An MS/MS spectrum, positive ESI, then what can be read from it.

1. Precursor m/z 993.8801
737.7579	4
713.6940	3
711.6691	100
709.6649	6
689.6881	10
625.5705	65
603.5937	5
The ion is C63H118NaO6+. A better scan would help confirm this. Retention time: 1850 s.

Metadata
MS platform: LTQ Velos ETD
Run type: pooled QC
Method: LC-MS/MS lipidomics positive mode
Title: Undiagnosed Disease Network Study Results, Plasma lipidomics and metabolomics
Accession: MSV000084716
